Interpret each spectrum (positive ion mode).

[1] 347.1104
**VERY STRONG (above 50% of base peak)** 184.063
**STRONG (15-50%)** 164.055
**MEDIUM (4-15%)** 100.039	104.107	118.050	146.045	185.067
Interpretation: Low-mass fragments fit 104.107 C5H14NO+, 100.039 C4H6NO2+. No confident formula. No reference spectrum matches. tR 1.6 min.

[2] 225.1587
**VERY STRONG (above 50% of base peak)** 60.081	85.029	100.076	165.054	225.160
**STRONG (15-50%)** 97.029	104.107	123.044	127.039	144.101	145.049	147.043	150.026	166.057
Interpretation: Low-mass fragments fit 104.107 C5H14NO+, 97.029 C5H5O2+, 85.029 C4H5O2+, 60.081 C3H10N+. Formula candidates: C12H21N2O2+ (score 0.20, explains 66%). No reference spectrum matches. tR 1.7 min.

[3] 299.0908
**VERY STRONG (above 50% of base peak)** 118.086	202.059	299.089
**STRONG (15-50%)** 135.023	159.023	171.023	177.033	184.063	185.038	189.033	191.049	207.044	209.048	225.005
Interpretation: Low-mass fragments fit 118.086 C5H12NO2+. No confident formula. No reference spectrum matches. tR 1.8 min.

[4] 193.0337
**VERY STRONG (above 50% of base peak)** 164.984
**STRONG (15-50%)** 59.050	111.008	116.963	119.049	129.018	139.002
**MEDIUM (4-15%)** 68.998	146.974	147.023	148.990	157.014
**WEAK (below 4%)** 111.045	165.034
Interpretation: Tentatively Citric acid, O=C(O)CC(O)(CC(=O)O)C(=O)O (C6H8O7, [M+H]+). Some main peaks are unassigned, so the spectrum may be mixed. tR 2.5 min.

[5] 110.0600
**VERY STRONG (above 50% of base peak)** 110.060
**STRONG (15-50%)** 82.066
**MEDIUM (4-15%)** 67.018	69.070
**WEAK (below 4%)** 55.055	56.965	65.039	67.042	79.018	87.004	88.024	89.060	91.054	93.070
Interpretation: Tentative composition C6H8NO+. tR 3.1 min.
Peaks: 110.060 = precursor; 82.066 = C5H8N+ (CO lost); 79.018 = C5H3O+ (CH5N lost); 67.018 = C4H3O+ (C2H5N lost); 65.039 = C5H5+ (CH3NO lost); 55.055 = C4H7+ (C2HNO lost)

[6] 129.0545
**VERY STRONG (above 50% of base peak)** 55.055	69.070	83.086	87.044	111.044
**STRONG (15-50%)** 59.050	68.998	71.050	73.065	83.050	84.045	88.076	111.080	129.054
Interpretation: Mass differences fit H2O to 111.044, C2H2O to 87.044, CH2O2 to 83.050, C2H2O3 to 55.055. Low-mass fragments fit 87.044 C4H7O2+, 84.045 C4H6NO+, 83.050 C5H7O+, 73.065 C4H9O+, 71.050 C4H7O+, 69.070 C5H9+, 59.050 C3H7O+, 55.055 C4H7+. No confident formula. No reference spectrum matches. tR 3.1 min.

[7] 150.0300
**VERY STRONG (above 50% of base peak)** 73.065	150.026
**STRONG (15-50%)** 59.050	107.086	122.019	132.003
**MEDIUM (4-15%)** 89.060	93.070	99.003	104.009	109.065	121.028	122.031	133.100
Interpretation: Low-mass fragments fit 73.065 C4H9O+. No confident formula. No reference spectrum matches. tR 4.7 min.

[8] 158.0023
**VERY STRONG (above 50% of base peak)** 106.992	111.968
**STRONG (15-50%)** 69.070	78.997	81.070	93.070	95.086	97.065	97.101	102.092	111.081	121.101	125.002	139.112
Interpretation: No confident formula. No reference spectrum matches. tR 5.1 min.

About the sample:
Organisms in the study include: Bacteria, Fungi
Instrument: Q Exactive Plus
Material: building material coupon swab
Setting: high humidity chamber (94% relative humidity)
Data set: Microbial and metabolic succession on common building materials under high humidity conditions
Keywords: metabolomics, built environment
